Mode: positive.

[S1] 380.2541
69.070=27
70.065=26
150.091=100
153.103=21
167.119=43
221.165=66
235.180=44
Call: Best ion formula, uncertain: C20H34N3O4+. Confidence 0.68. RT = 1.5 min Energy setting: 50.
Peak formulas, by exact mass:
- 69.070 = C5H9+
- 70.065 = C4H8N+
- 150.091 = C9H12NO+
- 221.165 = C13H21N2O+
- 235.180 = C14H23N2O+

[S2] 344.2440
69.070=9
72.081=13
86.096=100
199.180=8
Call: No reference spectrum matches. Formula: undetermined. Fragments with one fitting formula: 86.096 C5H12N+, 72.081 C4H10N+, 69.070 C5H9+. The spectrum may be mixed. RT = 1.5 min Energy setting: 50.

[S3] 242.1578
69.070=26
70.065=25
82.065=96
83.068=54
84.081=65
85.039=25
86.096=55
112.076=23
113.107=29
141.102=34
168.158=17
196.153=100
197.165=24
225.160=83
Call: Composition C12H21N2O3+; not identified further. Class: Carboxylic acids and derivatives. What was isolated is the M+1 isotope of that ion. Confidence 0.98. The spectrum may be mixed. RT = 1.5 min Energy setting: 50.

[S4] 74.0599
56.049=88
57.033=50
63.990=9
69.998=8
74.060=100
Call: Ion C3H8NO+, likely [M+H]+ of C3H7NO; structure open. Confidence 0.92. RT = 1.5 min Energy setting: 50.
Chance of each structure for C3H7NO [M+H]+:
- Aminoacetone, CC(=O)CN 15%
- Propanamide, CCC(N)=O 9%
- 2-aminoprop-2-en-1-ol, C=C(N)CO 8%
- other 68%
Peak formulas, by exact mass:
- 56.049 = C3H6N+ loss of H2O
- 57.033 = C3H5O+ loss of NH3
- 74.060 = C3H8NO+ precursor

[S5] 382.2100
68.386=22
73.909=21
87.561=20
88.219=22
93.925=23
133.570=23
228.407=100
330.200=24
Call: Composition C17H33KN3O4+; not identified further. This ion alone may not settle the call. Some main peaks are unassigned, so the spectrum may be mixed. RT = 1.5 min Energy setting: 50.

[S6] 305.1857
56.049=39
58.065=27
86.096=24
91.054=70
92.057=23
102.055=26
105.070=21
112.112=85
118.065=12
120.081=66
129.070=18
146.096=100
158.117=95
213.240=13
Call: Best ion formula, uncertain: C17H25N2O3+. Class: Carboxylic acids and derivatives. Confidence 0.78. RT = 1.5 min Energy setting: 50.
Chance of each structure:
- Ethylaminobenzylmethylcarbonyl group, CCCCC(C(=O)O)N1CCNC(Cc2ccccc2)C1=O as [M+H]+ 22%
- CC(C)CC(NCCNC(Cc1ccccc1)C(=O)O)C(=O)O as [M+H-H2O]+ (in silico) 4%
- other 74%
Peak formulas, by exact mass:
- 56.049 = C3H6N+
- 58.065 = C3H8N+
- 86.096 = C5H12N+
- 91.054 = C7H7+
- 102.055 = C4H8NO2+
- 105.070 = C8H9+
- 112.112 = C7H14N+
- 118.065 = C8H8N+
- 120.081 = C8H10N+
- 129.070 = C10H9+
- 146.096 = C10H12N+
- 158.117 = C8H16NO2+

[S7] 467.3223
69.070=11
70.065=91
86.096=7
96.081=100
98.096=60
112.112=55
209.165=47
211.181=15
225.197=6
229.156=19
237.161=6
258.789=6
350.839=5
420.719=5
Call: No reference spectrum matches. Formula candidates: C24H43N4O5+ (68% of fragment height). Top candidate: [M+H]+ of C24H42N4O5. Under C24H43N4O5+: fragments: 237.161 C13H21N2O2+, 211.181 C12H23N2O+, 209.165 C12H21N2O+, 112.112 C7H14N+, 98.096 C6H12N+, 96.081 C6H10N+, 86.096 C5H12N+, 70.065 C4H8N+, 69.070 C5H9+. RT = 1.5 min Energy setting: 50.

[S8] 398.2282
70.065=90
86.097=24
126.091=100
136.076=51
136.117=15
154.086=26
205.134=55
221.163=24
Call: Best ion formula, uncertain: C19H32N3O6+. Confidence 0.61. RT = 1.5 min Energy setting: 50.
Chance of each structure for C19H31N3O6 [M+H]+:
- CCCNC(=O)C1OC1C(=O)NC(C(=O)N1CCCC1C(=O)OC)C(C)CC 10%
- other 90%
Peak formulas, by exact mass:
- 70.065 = C4H8N+
- 86.097 = C5H12N+
- 126.091 = C7H12NO+
- 136.076 = C8H10NO+
- 154.086 = C8H12NO2+
- 205.134 = C12H17N2O+

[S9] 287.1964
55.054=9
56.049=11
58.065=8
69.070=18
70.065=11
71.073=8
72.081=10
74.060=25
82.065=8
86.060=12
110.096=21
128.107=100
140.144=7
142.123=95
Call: Ion C14H27N2O4+, likely [M+H]+ of C14H26N2O4; structure open. Class: Carboxylic acids and derivatives. Confidence 0.82. RT = 1.5 min Energy setting: 50.
Peak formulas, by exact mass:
- 55.054 = C4H7+
- 56.049 = C3H6N+
- 58.065 = C3H8N+
- 69.070 = C5H9+
- 70.065 = C4H8N+
- 72.081 = C4H10N+
- 74.060 = C3H8NO+
- 82.065 = C5H8N+
- 86.060 = C4H8NO+
- 110.096 = C7H12N+
- 128.107 = C7H14NO+
- 140.144 = C9H18N+
- 142.123 = C8H16NO+

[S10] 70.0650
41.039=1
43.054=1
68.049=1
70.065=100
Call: Composition C4H8N+; not identified further. Possibly formed in the source. Confidence 0.99. RT = 1.5 min Energy setting: 50.
Peak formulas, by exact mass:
- 41.039 = C3H5+ loss of CH3N
- 43.054 = C3H7+ loss of HCN
- 70.065 = C4H8N+ precursor

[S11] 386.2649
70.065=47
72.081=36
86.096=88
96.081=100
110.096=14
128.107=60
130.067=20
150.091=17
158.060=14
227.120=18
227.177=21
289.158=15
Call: Best ion formula, uncertain: C19H36N3O5+. Confidence 0.58. RT = 1.5 min Energy setting: 50.
Peak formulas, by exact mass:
- 70.065 = C4H8N+
- 72.081 = C4H10N+
- 86.096 = C5H12N+
- 96.081 = C6H10N+
- 110.096 = C7H12N+
- 128.107 = C7H14NO+
- 150.091 = C9H12NO+
- 158.060 = C10H8NO+

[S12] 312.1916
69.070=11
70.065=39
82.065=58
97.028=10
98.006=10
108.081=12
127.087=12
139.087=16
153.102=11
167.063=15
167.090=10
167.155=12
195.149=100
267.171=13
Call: Best ion formula, uncertain: C15H26N3O4+. Confidence 0.53. RT = 1.6 min Energy setting: 50.
Peak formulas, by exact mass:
- 69.070 = C5H9+
- 70.065 = C4H8N+
- 82.065 = C5H8N+
- 97.028 = C5H5O2+
- 108.081 = C7H10N+
- 127.087 = C6H11N2O+
- 139.087 = C7H11N2O+
- 153.102 = C8H13N2O+
- 167.155 = C10H19N2+
- 195.149 = C11H19N2O+
- 267.171 = C14H23N2O3+ loss of CH3NO

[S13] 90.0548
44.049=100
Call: Ion C3H8NO2+, likely [M+H]+ of C3H7NO2; structure open. A better scan would help confirm this. Confidence 0.78. RT = 1.6 min Energy setting: 50.
Chance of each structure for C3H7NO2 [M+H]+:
- Alanine, CC(N)C(=O)O 31%
- Sarcosine, CNCC(=O)O 3%
- beta-Alanine, NCCC(=O)O 3%
- other 63%
Peak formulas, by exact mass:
- 44.049 = C2H6N+ loss of CH2O2

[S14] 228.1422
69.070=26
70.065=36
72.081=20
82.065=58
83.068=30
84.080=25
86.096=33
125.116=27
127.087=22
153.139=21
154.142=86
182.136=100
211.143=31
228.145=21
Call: Ion C11H19N2O3+, likely [M+H]+ of C11H18N2O3; structure open. Class: Carboxylic acids and derivatives. What was isolated is the M+1 isotope of that ion. Confidence 0.92. RT = 1.6 min Energy setting: 50.

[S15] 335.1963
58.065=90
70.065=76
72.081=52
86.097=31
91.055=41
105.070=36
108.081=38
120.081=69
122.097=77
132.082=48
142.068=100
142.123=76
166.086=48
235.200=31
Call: Ion C18H27N2O4+, likely [M+H]+ of C18H26N2O4; structure open. Confidence 0.81. RT = 1.6 min Energy setting: 50.
Peak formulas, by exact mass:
- 58.065 = C3H8N+
- 70.065 = C4H8N+
- 72.081 = C4H10N+
- 86.097 = C5H12N+
- 91.055 = C7H7+
- 105.070 = C8H9+
- 108.081 = C7H10N+
- 120.081 = C8H10N+
- 122.097 = C8H12N+
- 132.082 = C9H10N+
- 142.123 = C8H16NO+
- 166.086 = C9H12NO2+

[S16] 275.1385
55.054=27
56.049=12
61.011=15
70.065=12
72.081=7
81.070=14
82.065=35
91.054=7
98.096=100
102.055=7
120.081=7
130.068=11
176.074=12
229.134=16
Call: Ion C15H19N2O3+, likely [M+H]+ of C15H18N2O3; structure open. A better scan would help confirm this. Confidence 0.91. The spectrum may be mixed. RT = 1.6 min Energy setting: 50.
Peak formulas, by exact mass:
- 55.054 = C4H7+
- 56.049 = C3H6N+
- 70.065 = C4H8N+
- 72.081 = C4H10N+
- 81.070 = C6H9+
- 82.065 = C5H8N+
- 91.054 = C7H7+
- 98.096 = C6H12N+
- 102.055 = C4H8NO2+
- 120.081 = C8H10N+
- 229.134 = C14H17N2O+ loss of CH2O2

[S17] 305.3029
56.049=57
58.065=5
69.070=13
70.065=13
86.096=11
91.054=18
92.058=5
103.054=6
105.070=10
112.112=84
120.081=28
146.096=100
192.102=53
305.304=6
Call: Composition C21H38N+; not identified further. Class: Benzene and substituted derivatives. What was isolated is the M+1 isotope of that ion. Confidence 0.98. The spectrum may be mixed. RT = 1.6 min Energy setting: 50.

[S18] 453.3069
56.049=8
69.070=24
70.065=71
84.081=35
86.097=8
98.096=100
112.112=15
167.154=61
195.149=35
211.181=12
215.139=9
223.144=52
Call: Best ion formula, uncertain: C23H41N4O5+. Confidence 0.69. RT = 1.6 min Energy setting: 50.
Peak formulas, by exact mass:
- 56.049 = C3H6N+
- 69.070 = C5H9+
- 70.065 = C4H8N+
- 84.081 = C5H10N+
- 86.097 = C5H12N+
- 98.096 = C6H12N+
- 112.112 = C7H14N+
- 167.154 = C10H19N2+
- 195.149 = C11H19N2O+
- 211.181 = C12H23N2O+
- 215.139 = C10H19N2O3+
- 223.144 = C12H19N2O2+

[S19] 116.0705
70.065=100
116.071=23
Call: Ion C5H10NO2+, likely [M+H]+ of C5H9NO2; structure open. Class: Carboxylic acids and derivatives. A better scan would help confirm this. Confidence 0.78. RT = 1.6 min Energy setting: 50.
Chance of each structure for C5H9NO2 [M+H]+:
- Proline, O=C(O)C1CCCN1 33%
- other 67%
Peak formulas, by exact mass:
- 70.065 = C4H8N+ loss of CH2O2
- 116.071 = C5H10NO2+ precursor

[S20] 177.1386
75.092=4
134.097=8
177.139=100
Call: Ion C11H17N2+, likely [M+H]+ of C11H16N2; structure open. A better scan would help confirm this. Confidence 0.80. RT = 1.6 min Energy setting: 50.
Peak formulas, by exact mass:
- 75.092 = C3H11N2+
- 134.097 = C9H12N+ loss of C2H5N
- 177.139 = C11H17N2+ precursor

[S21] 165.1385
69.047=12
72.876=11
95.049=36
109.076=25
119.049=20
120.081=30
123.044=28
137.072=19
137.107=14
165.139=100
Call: Best ion formula, uncertain: C10H17N2+. RT = 1.6 min Energy setting: 50.

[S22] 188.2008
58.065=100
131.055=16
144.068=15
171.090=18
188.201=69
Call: Ion C11H26NO+, likely [M+H]+ of C11H25NO; structure open. Confidence 0.83. RT = 1.6 min Energy setting: 50.
Chance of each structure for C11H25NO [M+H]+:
- CCCCC(CC)COCCCN 35%
- other 65%
Peak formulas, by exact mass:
- 58.065 = C3H8N+
- 188.201 = C11H26NO+ precursor

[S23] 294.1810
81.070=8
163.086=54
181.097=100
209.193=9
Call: Ion C15H24N3O3+, likely [M+H]+ of C15H23N3O3; structure open. A better scan would help confirm this. Confidence 0.73. RT = 1.6 min Energy setting: 50.
Peak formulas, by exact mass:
- 81.070 = C6H9+
- 163.086 = C9H11N2O+
- 181.097 = C9H13N2O2+

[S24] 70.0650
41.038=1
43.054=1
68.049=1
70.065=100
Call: Composition C4H8N+; not identified further. Confidence 0.99. RT = 1.6 min Energy setting: 50.
Peak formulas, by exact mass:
- 41.038 = C3H5+ loss of CH3N
- 43.054 = C3H7+ loss of HCN
- 70.065 = C4H8N+ precursor

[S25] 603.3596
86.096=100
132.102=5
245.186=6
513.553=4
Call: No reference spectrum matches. Formula candidates: C28H51N4O10+ (79% of fragment height). Top candidate: [M+H]+ of C28H50N4O10. Under C28H51N4O10+: fragments: 245.186 C12H25N2O3+, 132.102 C6H14NO2+, 86.096 C5H12N+. RT = 1.6 min Energy setting: 50.

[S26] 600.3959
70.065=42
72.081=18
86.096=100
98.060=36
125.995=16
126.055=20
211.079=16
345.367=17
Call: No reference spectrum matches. Formula: undetermined. Fragments with one fitting formula: 126.055 C6H8NO2+, 98.060 C5H8NO+, 86.096 C5H12N+, 72.081 C4H10N+, 70.065 C4H8N+. RT = 1.6 min Energy setting: 50.

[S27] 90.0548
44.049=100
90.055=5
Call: Ion C3H8NO2+, likely [M+H]+ of C3H7NO2; structure open. Class: Carboxylic acids and derivatives. A better scan would help confirm this. Confidence 0.92. RT = 1.6 min Energy setting: 50.
Chance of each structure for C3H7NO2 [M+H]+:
- Alanine, CC(N)C(=O)O 46%
- Sarcosine, CNCC(=O)O 12%
- other 42%
Peak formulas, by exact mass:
- 44.049 = C2H6N+ loss of CH2O2
- 90.055 = C3H8NO2+ precursor

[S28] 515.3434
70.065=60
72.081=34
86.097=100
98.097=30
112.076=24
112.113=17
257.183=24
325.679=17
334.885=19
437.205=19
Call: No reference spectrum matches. Formula: undetermined. Fragments with one fitting formula: 112.076 C6H10NO+, 98.097 C6H12N+, 86.097 C5H12N+, 72.081 C4H10N+, 70.065 C4H8N+. RT = 1.6 min Energy setting: 50.

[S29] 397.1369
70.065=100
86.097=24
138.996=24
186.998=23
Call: Ion C16H26KN2O7+, likely [M+K]+ of C16H26N2O7; structure open. This ion alone may not settle the call. Confidence 0.77. RT = 1.7 min Energy setting: 50.
Peak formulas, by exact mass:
- 70.065 = C4H8N+
- 86.097 = C5H12N+
- 186.998 = C5H3N2O6+

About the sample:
Sample origin: Escherichia coli
MS platform: Thermo Orbitrap Exploris 240
Time: 4 h
Dose: 4x MIC
Strain: clinical isolate
Material: culture supernatant
Title: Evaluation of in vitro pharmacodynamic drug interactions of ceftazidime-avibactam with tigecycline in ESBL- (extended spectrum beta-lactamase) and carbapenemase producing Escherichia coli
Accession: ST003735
